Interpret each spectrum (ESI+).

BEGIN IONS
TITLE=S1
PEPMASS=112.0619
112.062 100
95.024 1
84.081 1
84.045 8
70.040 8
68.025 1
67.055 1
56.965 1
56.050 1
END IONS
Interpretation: Tentatively 1,3,5-Triazine-2,4-diamine, Nc1ncnc(N)n1 (C3H5N5, [M+H]+). Eluted at 207 s.

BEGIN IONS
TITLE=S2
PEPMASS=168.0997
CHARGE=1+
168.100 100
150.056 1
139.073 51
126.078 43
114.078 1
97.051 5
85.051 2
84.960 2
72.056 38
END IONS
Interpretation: Likely formula C5H9N7 ([M+H]+, ion C5H10N7+). Eluted at 207 s.

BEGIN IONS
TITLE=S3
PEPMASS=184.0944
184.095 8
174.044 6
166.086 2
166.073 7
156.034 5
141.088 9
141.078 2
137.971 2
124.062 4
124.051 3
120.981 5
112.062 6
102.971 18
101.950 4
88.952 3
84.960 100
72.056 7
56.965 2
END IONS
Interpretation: No annotation. Eluted at 208 s.

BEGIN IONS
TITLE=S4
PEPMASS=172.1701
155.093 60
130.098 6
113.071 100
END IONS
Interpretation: Tentative composition C10H22NO+. A better scan would help confirm this. Much of the strong signal is not assigned to this ion. Eluted at 210 s.

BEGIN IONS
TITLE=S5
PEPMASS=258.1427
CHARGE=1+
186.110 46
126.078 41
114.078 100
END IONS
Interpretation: Tentative composition C7H16N9O2+. Eluted at 211 s.

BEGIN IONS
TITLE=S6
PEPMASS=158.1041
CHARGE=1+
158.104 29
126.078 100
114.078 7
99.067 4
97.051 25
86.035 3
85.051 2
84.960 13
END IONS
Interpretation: Likely formula C5H11N5O ([M+H]+, ion C5H12N5O+). Eluted at 212 s.

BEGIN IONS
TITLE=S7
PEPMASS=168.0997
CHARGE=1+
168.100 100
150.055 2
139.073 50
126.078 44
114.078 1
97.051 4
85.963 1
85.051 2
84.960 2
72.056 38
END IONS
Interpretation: Likely formula C5H9N7 ([M+H]+, ion C5H10N7+). A better scan would help confirm this. Eluted at 212 s.

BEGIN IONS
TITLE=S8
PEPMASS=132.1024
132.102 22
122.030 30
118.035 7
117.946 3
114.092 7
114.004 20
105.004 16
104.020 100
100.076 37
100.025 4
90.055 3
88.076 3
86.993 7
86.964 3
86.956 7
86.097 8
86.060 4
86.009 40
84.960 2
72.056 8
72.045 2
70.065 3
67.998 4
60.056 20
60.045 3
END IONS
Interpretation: Likely formula C6H13NO2 ([M+H]+, ion C6H14NO2+). Much of the strong signal is not assigned to this ion. Eluted at 212 s.

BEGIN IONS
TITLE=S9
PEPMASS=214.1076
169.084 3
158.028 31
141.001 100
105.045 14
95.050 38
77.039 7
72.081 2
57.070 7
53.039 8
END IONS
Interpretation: By mass alone: 105.045 C6H5N2+, 95.050 C6H7O+, 77.039 C6H5+, 57.070 C4H9+, 53.039 C4H5+. Eluted at 213 s.

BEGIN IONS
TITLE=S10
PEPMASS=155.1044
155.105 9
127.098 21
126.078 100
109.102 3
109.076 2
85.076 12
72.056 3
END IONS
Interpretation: By mass alone: 127.098 C5H11N4+, 85.076 C4H9N2+. Eluted at 213 s.

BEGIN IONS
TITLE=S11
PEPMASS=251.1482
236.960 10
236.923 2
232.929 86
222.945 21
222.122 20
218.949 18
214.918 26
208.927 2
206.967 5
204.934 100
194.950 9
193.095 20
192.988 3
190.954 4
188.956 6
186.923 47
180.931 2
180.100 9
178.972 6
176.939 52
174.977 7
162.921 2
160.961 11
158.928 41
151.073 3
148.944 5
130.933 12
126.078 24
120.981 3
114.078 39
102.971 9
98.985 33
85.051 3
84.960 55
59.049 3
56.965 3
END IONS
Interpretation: Likely inorganic or metal-containing ion. Eluted at 213 s.

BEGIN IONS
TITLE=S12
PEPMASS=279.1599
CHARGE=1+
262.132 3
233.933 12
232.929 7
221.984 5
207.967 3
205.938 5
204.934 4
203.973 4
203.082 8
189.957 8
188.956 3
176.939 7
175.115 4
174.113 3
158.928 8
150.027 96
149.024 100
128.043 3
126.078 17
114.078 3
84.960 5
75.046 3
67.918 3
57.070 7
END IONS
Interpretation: [M+H]+ of C16H22O4; a weak lead is Dibutyl phthalate, CCCCOC(=O)c1ccccc1C(=O)OCCCC or something close to it. Much of the strong signal is not assigned to this ion. Eluted at 214 s.

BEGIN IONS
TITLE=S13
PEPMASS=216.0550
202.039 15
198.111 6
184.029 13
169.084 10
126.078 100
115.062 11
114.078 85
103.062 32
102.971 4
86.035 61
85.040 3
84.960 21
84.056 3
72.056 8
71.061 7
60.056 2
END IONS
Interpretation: Neutral losses: CH4O to 184.029. By mass alone: 72.056 C2H6N3+, 71.061 C3H7N2+. Eluted at 214 s.

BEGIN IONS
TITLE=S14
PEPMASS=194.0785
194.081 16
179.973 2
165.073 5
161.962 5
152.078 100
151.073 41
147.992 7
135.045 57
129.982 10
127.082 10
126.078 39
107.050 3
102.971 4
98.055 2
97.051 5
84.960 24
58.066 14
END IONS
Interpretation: Neutral losses: HNCO to 151.073. By mass alone: 58.066 C3H8N+. Eluted at 214 s.

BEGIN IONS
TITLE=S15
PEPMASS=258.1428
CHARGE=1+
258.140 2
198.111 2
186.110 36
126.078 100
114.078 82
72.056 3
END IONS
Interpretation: Tentative composition C7H16N9O2+. Eluted at 215 s.

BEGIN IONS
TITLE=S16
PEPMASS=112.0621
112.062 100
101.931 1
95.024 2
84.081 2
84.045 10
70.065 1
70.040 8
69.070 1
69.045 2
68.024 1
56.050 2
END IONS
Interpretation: Composition C3H6N5+; not identified further. Eluted at 215 s.

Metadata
MS platform: Q Exactive
Study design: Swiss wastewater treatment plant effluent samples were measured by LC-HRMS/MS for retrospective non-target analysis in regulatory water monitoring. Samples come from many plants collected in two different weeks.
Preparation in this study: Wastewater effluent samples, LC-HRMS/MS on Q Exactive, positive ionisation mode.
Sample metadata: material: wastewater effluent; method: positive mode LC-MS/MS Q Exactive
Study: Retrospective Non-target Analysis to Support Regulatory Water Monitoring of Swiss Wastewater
Tags: wastewater, wastewater effluent
